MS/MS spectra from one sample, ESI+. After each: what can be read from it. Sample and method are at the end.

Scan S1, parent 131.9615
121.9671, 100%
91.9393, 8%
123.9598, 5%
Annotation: Reads as inorganic or metal-containing ion. This scan alone may not settle the call. RT 871 s.

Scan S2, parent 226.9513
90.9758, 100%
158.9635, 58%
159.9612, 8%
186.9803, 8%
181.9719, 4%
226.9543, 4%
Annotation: Likely salt cluster ion: C3HO4F3Na3+. This scan alone may not settle the call. RT 873 s.

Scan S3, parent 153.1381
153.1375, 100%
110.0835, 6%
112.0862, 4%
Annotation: Composition C9H17N2+; not identified further. This scan alone may not settle the call. RT 874 s.

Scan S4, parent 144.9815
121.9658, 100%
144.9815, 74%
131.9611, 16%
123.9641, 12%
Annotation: Reads as inorganic or metal-containing ion. RT 874 s.

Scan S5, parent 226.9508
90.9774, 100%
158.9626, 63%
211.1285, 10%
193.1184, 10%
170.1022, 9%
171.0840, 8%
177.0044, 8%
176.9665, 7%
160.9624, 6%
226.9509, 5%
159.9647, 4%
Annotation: Likely salt cluster ion: C3HO4F3Na3+. RT 875 s.

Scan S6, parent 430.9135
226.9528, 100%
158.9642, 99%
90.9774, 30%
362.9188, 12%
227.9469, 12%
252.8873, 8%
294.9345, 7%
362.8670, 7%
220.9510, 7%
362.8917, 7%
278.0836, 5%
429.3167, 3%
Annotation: Reads as inorganic or metal-containing ion. RT 876 s.

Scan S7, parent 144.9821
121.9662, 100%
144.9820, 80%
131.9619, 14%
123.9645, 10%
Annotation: Reads as inorganic or metal-containing ion. RT 877 s.

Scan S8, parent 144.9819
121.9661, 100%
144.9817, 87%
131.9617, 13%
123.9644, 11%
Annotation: Reads as inorganic or metal-containing ion. RT 878 s.

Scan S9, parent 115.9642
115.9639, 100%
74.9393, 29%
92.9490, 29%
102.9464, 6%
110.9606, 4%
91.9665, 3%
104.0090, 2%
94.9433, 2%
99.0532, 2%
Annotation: Reads as inorganic or metal-containing ion. RT 879 s.

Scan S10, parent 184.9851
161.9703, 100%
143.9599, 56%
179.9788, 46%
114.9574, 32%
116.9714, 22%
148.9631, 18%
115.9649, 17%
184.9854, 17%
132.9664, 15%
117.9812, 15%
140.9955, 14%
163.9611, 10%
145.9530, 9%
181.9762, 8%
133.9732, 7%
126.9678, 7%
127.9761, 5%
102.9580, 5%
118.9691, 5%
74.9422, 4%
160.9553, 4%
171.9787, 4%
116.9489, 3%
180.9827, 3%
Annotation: Reads as inorganic or metal-containing ion. RT 879 s.

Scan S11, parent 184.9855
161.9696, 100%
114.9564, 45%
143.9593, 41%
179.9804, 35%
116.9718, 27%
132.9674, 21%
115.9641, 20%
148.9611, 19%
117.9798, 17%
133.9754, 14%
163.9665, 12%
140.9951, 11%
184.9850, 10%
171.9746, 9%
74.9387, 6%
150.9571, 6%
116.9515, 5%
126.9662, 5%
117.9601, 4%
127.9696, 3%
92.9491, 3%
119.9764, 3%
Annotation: Reads as inorganic or metal-containing ion. RT 880 s.

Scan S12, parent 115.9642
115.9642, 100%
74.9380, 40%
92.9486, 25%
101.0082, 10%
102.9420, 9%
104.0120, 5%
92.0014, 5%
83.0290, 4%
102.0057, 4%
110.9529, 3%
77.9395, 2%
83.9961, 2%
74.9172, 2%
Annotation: Reads as inorganic or metal-containing ion. RT 880 s.

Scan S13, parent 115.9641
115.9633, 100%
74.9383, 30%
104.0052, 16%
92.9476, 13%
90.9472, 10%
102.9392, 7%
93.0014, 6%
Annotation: Likely nickel adduct ion: NiC2H4NO+. RT 882 s.

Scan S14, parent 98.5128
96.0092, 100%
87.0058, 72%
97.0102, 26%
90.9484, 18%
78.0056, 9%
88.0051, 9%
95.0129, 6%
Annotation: Unknown. RT 883 s.

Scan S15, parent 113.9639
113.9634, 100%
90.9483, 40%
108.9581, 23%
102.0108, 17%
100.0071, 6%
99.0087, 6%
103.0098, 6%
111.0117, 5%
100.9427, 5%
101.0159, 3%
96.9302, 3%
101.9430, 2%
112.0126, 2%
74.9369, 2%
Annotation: Reads as inorganic or metal-containing ion. RT 885 s.

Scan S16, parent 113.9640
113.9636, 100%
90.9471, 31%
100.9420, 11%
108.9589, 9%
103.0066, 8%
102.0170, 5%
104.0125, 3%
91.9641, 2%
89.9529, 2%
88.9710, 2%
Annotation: Reads as inorganic or metal-containing ion. RT 885 s.

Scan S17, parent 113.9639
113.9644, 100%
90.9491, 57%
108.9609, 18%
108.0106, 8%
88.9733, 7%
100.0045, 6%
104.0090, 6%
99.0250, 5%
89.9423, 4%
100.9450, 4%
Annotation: Likely iron adduct ion: FeC2H4NO+. This scan alone may not settle the call. RT 887 s.

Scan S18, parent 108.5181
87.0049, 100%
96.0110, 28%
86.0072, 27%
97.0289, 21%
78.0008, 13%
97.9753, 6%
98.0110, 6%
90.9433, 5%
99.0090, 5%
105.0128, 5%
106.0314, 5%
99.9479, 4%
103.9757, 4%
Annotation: Reads as inorganic or metal-containing ion. This scan alone may not settle the call. RT 887 s.

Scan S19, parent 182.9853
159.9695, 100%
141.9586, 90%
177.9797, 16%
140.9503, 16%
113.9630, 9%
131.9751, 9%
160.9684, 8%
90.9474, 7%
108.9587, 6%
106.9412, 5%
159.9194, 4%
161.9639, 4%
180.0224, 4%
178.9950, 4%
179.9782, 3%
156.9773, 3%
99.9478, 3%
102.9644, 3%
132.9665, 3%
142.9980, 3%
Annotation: Reads as inorganic or metal-containing ion. RT 887 s.

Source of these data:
Sample origin: Citrus sinensis
Acquired on: maXis 4G
Extract: ethanol (100%)
Material: leaf
Dataset: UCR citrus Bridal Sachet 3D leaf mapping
